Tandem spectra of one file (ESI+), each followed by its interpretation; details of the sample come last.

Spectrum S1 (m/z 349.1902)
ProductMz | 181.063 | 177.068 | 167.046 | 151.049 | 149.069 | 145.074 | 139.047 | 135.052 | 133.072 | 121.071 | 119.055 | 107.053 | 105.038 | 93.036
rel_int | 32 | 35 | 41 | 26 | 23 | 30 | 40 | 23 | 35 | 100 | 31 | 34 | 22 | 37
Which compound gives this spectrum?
No confident formula. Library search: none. Retention time: 206 s.

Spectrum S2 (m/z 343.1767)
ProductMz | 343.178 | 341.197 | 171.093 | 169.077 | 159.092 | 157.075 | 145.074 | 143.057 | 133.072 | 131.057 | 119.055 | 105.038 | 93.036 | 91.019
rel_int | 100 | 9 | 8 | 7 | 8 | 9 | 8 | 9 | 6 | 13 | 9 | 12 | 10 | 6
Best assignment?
No confident formula. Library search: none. Retention time: 208 s.

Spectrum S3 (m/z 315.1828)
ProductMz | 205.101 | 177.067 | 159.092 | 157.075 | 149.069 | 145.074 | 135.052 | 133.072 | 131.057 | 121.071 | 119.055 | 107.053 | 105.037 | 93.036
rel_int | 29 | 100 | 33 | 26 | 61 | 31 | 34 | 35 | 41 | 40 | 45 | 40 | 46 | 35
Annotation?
No confident formula. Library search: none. Retention time: 209 s.

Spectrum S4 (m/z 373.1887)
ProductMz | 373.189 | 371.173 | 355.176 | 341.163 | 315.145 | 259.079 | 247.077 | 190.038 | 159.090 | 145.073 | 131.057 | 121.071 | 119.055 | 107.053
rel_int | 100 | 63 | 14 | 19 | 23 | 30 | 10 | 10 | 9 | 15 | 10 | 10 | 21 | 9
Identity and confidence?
Mass differences fit CH4O to 341.163. No confident formula. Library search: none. Retention time: 213 s.

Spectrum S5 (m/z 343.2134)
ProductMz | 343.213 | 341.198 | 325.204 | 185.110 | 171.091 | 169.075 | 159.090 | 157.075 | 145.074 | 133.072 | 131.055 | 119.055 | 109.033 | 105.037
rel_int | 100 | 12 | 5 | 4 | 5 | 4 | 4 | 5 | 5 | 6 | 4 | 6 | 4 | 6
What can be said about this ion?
Small ions: 157.075 C10H9N2+. No confident formula. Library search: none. Retention time: 214 s.

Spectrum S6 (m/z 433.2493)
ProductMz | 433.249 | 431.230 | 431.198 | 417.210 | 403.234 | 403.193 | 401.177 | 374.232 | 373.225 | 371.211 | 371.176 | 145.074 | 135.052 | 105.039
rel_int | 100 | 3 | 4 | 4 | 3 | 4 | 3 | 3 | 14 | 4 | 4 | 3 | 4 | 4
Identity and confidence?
No confident formula. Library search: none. Retention time: 216 s.

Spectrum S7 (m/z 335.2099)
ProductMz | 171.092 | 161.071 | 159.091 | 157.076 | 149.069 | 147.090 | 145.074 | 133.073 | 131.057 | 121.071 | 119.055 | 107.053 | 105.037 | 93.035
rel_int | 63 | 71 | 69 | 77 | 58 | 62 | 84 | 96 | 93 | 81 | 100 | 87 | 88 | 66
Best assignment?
Small ions: 157.076 C10H9N2+. No confident formula. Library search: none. Retention time: 217 s.

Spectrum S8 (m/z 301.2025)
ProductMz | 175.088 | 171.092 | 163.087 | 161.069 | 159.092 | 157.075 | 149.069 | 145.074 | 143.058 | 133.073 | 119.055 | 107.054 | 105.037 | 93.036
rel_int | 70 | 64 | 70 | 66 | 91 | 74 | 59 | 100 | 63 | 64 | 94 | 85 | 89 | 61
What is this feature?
No confident formula. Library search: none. Retention time: 217 s.

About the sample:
Species: Sarcophyton glaucum
MS platform: maXis
Sample: extract: dichloromethane-methanol (1:1); material: soft coral tissue, dried; method: C18 reverse phase, ESI positive, maXis; genotype: clade D; latitude and longitude as deposited: 7.08 N, 134.26 E
Title: Sarcophyton coral samples from Palau
